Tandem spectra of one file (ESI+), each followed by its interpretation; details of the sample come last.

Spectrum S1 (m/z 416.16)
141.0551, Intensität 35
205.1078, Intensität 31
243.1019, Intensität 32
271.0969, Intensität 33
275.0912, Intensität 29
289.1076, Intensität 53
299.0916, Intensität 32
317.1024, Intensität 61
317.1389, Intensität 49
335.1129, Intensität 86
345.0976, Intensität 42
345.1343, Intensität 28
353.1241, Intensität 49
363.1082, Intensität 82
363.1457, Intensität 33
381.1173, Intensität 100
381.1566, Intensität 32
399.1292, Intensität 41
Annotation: By mass alone: 141.0551 C7H9O3+. tR 168 s.

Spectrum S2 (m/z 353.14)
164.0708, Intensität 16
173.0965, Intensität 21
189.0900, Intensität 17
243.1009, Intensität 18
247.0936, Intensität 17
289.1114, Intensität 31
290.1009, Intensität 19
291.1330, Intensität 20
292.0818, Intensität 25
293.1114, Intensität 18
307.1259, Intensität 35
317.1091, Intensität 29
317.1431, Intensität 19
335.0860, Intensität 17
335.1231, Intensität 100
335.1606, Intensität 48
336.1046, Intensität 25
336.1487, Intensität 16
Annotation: Reads as metal adduct ion. tR 172 s.

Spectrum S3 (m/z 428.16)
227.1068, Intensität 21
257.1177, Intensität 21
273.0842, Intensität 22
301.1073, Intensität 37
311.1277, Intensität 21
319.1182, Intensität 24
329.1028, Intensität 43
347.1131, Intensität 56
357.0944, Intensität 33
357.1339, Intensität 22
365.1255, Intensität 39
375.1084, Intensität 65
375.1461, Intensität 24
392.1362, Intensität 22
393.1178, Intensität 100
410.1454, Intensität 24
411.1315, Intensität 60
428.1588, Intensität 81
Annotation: Reads as metal adduct ion. A better scan would help confirm this. tR 173 s.

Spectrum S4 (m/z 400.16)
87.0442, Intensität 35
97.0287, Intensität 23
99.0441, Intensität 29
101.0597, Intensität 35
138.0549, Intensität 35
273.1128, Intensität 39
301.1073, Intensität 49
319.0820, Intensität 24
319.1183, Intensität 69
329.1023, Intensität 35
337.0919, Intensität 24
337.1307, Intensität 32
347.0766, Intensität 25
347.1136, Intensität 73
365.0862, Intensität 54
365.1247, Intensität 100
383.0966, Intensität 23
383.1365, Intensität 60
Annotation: By mass alone: 138.0549 C7H8NO2+, 101.0597 C5H9O2+, 99.0441 C5H7O2+, 97.0287 C5H5O2+, 87.0442 C4H7O2+. tR 173 s.

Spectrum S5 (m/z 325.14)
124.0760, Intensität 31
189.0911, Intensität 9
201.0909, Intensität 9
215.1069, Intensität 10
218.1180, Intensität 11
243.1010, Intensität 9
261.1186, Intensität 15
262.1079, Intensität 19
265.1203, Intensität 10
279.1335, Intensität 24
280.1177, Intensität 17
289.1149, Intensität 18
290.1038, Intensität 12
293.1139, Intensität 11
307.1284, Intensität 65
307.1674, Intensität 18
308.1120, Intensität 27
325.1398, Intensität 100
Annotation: By mass alone: 124.0760 C7H10NO+. tR 174 s.

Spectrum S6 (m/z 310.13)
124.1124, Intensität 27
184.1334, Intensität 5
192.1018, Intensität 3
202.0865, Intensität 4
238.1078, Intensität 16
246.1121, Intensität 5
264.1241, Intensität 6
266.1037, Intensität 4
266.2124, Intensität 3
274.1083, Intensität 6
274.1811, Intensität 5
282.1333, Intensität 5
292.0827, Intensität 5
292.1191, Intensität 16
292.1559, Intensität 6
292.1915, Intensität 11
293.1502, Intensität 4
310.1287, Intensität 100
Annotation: By mass alone: 124.1124 C8H14N+. tR 174 s.

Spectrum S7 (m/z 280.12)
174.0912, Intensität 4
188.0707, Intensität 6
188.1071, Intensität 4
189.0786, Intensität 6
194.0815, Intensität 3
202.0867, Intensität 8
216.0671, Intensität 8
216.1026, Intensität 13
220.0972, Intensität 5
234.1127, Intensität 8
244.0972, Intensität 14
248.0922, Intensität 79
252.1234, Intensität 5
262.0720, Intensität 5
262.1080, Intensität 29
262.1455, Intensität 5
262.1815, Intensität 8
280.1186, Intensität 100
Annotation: Reads as calcium adduct ion (CaC11H23NO3Na+). tR 175 s.

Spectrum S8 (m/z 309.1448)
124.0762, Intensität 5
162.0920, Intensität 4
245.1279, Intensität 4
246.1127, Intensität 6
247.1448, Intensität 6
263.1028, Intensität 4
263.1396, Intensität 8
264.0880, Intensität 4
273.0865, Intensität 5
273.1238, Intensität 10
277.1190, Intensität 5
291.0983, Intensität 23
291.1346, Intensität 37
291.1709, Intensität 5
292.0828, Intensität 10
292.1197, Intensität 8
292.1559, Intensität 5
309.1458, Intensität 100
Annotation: By mass alone: 124.0762 C7H10NO+. tR 176 s.

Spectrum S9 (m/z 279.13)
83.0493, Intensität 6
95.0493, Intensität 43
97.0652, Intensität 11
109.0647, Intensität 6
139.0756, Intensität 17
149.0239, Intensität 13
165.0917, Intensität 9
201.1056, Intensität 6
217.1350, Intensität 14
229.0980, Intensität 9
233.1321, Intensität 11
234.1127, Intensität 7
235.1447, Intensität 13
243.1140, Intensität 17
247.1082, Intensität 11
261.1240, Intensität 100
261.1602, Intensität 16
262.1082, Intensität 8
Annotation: By mass alone: 139.0756 C8H11O2+, 109.0647 C7H9O+, 97.0652 C6H9O+, 95.0493 C6H7O+, 83.0493 C5H7O+. tR 176 s.

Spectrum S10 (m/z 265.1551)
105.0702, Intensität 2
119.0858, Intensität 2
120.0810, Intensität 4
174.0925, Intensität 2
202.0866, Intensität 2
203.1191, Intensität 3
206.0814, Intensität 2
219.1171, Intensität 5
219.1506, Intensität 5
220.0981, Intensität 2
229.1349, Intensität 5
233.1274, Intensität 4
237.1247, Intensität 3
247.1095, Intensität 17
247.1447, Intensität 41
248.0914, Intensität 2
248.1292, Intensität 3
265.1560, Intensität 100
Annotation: By mass alone: 120.0810 C8H10N+, 119.0858 C9H11+, 105.0702 C8H9+. tR 177 s.

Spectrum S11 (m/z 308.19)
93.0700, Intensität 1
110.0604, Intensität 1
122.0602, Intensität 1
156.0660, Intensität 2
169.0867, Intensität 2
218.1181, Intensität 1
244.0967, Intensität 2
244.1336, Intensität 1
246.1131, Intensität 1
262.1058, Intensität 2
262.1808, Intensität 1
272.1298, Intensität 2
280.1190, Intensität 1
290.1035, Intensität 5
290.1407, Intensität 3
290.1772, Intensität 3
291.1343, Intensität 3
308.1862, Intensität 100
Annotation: By mass alone: 93.0700 C7H9+. tR 177 s.

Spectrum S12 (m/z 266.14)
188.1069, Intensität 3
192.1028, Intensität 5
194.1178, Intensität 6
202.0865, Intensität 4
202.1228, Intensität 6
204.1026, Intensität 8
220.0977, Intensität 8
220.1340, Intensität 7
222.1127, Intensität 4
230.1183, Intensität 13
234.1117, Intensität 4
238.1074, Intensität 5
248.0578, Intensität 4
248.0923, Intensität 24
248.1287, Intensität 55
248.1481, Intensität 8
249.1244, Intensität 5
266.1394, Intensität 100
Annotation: No confident match or formula. tR 177 s.

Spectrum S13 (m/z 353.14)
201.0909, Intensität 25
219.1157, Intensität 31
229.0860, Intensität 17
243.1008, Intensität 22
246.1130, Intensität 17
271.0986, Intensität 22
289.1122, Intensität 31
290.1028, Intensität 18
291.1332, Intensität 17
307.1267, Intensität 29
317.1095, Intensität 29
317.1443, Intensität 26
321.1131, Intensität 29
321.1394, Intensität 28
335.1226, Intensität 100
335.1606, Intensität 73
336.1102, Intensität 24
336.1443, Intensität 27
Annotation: Reads as calcium adduct ion (CaC12H28N3O4Cl+). tR 178 s.

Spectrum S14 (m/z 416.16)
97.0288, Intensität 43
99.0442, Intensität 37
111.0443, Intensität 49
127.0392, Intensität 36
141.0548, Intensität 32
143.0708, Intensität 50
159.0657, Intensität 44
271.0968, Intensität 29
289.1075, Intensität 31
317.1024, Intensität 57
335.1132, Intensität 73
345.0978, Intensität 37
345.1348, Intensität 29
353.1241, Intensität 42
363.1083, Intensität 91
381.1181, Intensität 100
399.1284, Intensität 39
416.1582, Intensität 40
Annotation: By mass alone: 159.0657 C7H11O4+, 143.0708 C7H11O3+, 141.0548 C7H9O3+, 127.0392 C6H7O3+, 111.0443 C6H7O2+, 99.0442 C5H7O2+, 97.0288 C5H5O2+. tR 178 s.

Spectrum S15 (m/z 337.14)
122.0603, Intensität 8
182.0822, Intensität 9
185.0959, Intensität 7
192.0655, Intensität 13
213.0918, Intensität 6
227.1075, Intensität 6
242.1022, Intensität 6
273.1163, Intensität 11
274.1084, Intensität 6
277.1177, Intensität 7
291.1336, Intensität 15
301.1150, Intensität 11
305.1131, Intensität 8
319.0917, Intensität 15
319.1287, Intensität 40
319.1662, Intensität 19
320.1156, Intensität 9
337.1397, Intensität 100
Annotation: By mass alone: 122.0603 C7H8NO+. tR 179 s.

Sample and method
Source given for the study: environmental samples
Instrument: Q Exactive
Preparation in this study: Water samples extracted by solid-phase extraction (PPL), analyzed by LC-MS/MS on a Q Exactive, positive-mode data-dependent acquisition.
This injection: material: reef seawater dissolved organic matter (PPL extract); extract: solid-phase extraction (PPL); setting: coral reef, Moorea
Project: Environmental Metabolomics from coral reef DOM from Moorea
